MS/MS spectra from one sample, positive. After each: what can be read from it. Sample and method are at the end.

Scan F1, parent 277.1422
79.0542:4% / 87.0439:9% (C4H7O2+) / 91.0540:2% / 105.0695:3% / 107.0489:9% (C7H7O+) / 117.0695:5% (C9H9+) / 119.0486:1% / 119.0853:2% / 121.0643:1% / 131.0488:11% (C9H7O+) / 133.0645:5% (C9H9O+) / 135.0437:49% (C8H7O2+) / 135.0796:2% / 143.0699:100% (C7H11O3+) / 144.0563:1% / 145.0644:10% (C10H9O+) / 145.1007:5% (C11H13+) / 147.0799:4% (C10H11O+) / 149.0592:2% / 158.0723:3% / 161.0961:1% / 173.0957:78% (C12H13O+) / 185.0956:3% / 203.1060:7% (C13H15O2+ loss of C3H6O2) / 241.1213:1% / 277.1424:4% (C16H21O4+ precursor)
ID: Tentative composition C16H21O4+. tR 317 s.
Candidates for C16H20O4 [M+H]+, with the chance of each: 0.08 C=C(C)C(=O)OCC(O)COc1ccc2c(c1)C2CC; 0.04 C=CCc1ccccc1OCC(O)COC(=O)C(=C)C (in silico); 0.88 not listed

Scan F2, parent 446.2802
91.0540:25% (C7H7+) / 113.0594:20% (C6H9O2+) / 116.1071:1% / 119.0491:1% / 125.0150:1% / 135.0800:4% (C9H11O+) / 147.0802:1% / 161.0960:1% / 179.1062:12% (C11H15O2+) / 192.1016:2% (C11H14NO2+) / 223.1325:3% / 247.1323:1% / 267.1499:2% (C16H24ClO+) / 291.1579:1% / 334.1548:1% / 354.2186:32% (C20H33ClNO2+ loss of C7H8) / 429.2237:1% / 446.2812:100% (C27H41ClNO2+ precursor)
ID: Tentative composition C27H41ClNO2+. tR 319 s.
Candidates for C27H41ClNO2 [M]+, with the chance of each: 0.47 Strepthonium A, CC(C)(C)CC(C)(C)c1ccc(OCCOCC[N+](C)(C)Cc2ccccc2)c(Cl)c1; 0.53 not listed

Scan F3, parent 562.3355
83.0492:7% (C5H7O+) / 93.0695:8% (C7H9+) / 101.0595:100% (C5H9O2+) / 107.0855:4% / 113.0594:32% (C6H9O2+) / 114.0630:4% / 121.1008:38% (C9H13+) / 131.0701:5% (C6H11O3+) / 134.0597:74% (C8H8NO+) / 135.0801:32% (C9H11O+) / 143.0699:25% (C7H11O3+) / 145.0856:37% (C7H13O3+) / 149.0958:4% / 161.0962:5% (C11H13O+) / 165.0910:5% (C10H13O2+) / 173.0957:4% / 175.1476:8% (C13H19+) / 181.0856:2% / 191.1054:3% / 193.1579:14% (C13H21O+) / 199.0963:4% / 202.0855:4% (C12H12NO2+) / 203.1426:21% (C14H19O+) / 221.1532:14% (C14H21O2+) / 225.1117:58% (C12H17O4+) / 231.1378:4% / 249.1479:16% (C15H21O3+) / 264.1222:17% (C14H18NO4+) / 264.1569:8% / 277.1427:6% (C16H21O4+) / 278.1378:35% (C15H20NO4+) / 293.1739:7% (C17H25O4+) / 311.1850:6% (C17H27O5+) / 394.2217:10% (C21H32NO6+) / 444.2370:40% (C25H34NO6+) / 562.3376:69% (C31H48NO8+ precursor)
ID: Tentative composition C31H48NO8+. tR 320 s.

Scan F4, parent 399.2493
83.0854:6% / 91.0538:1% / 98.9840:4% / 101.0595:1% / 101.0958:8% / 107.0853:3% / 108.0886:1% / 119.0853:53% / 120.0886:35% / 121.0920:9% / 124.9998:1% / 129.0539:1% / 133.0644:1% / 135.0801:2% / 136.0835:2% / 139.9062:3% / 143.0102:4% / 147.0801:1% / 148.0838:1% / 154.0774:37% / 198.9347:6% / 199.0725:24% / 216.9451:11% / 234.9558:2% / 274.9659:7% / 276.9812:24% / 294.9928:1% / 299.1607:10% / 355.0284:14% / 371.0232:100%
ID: Tentative composition C18H40O7P+. tR 321 s.

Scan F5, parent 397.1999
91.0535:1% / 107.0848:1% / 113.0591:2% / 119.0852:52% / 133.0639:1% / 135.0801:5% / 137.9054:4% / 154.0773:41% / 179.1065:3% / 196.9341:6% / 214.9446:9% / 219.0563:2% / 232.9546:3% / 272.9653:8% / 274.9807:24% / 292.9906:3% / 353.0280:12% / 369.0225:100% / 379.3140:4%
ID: Ion formula C24H29O5+; adduct and structure open. This scan alone may not settle the call. tR 323 s.

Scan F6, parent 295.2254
79.0542:16% (C6H7+) / 81.0335:13% (C5H5O+) / 81.0698:21% (C6H9+) / 83.0491:6% (C5H7O+) / 83.0855:8% (C6H11+) / 91.0541:8% (C7H7+) / 93.0697:23% (C7H9+) / 95.0489:22% (C6H7O+) / 95.0853:15% (C7H11+) / 97.1009:6% (C7H13+) / 105.0696:14% (C8H9+) / 107.0853:20% (C8H11+) / 109.0646:5% (C7H9O+) / 109.1009:12% (C8H13+) / 111.0802:4% (C7H11O+) / 119.0853:9% (C9H11+) / 121.1009:13% (C9H13+) / 123.1165:7% (C9H15+) / 125.0958:8% (C8H13O+) / 133.1008:15% (C10H13+) / 135.1164:13% (C10H15+) / 147.1165:15% (C11H15+) / 149.1322:13% (C11H17+) / 151.1114:35% (C10H15O+) / 161.1321:21% (C12H17+) / 163.1478:7% (C12H19+) / 165.1269:5% (C11H17O+) / 171.1164:7% / 175.1478:7% (C13H19+) / 185.1322:6% / 207.1373:4% (C13H19O2+ loss of C5H12O) / 231.2099:9% (C17H27+ loss of CH2O2 + H2O) / 241.1946:10% (C18H25+ loss of 3 H2O) / 249.2207:10% (C17H29O+ loss of CH2O2) / 259.2049:9% (C18H27O+ loss of 2 H2O) / 277.2153:100% (C18H29O2+ loss of H2O)
ID: Tentatively the lipid FA 18:3;O (C18H30O3, [M+H]+). tR 323 s.

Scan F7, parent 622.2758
87.0438:4% (C4H7O2+) / 133.0643:2% / 135.0799:9% (C9H11O+) / 143.0698:100% (C7H11O3+) / 147.0799:1% / 173.0955:13% (C12H13O+) / 191.1059:2% / 209.0722:11% (C12H14ClO+) / 209.1158:3% / 211.0957:1% / 259.1317:3% / 277.1422:10% (C16H21O4+) / 283.1084:1% / 351.1346:3% / 369.1452:10% (C19H26ClO5+) / 587.2387:3%
ID: Likely formula C32H41ClO9 ([M+NH4]+, ion C32H45ClNO9+). tR 325 s.
Candidates for C32H41ClO9 [M+NH4]+, with the chance of each: 0.12 C=C(C)C(=O)OCC(O)COc1ccc(C(C)(C)c2ccc(OCC(CCl)OCC(O)COC(=O)C(=C)C)cc2)cc1 (in silico); 0.88 not listed

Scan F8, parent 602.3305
113.0593:100% (C6H9O2+) / 135.0799:8% (C9H11O+) / 157.0855:1% / 161.0956:13% (C11H13O+) / 179.1060:8% (C11H15O2+) / 187.1110:1% / 205.1217:3% / 223.1322:5% (C13H19O3+) / 233.1166:1% / 249.1477:4% (C15H21O3+) / 273.1474:2% / 291.1578:11% (C17H23O4+) / 317.1736:2% / 335.1842:1%
ID: [M+NH4]+ of C33H44O9; best candidate, uncertain: C=C(C)C(=O)OCCOCCOCCOc1ccc(C(C)(C)c2ccc(OCCOCCOC(=O)C(=C)C)cc2)cc1. tR 328 s.
Candidates for C33H44O9 [M+NH4]+, with the chance of each: 0.68 C=C(C)C(=O)OCCOCCOCCOc1ccc(C(C)(C)c2ccc(OCCOCCOC(=O)C(=C)C)cc2)cc1; 0.32 not listed

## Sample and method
Organism or sample type: Homo sapiens
Acquired on: Q Exactive
Material: tooth powder
Clinical group: no disease reported
Method: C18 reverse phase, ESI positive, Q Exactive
Extract: methanol-water (1:1)
Study: phase2 1000 teeth
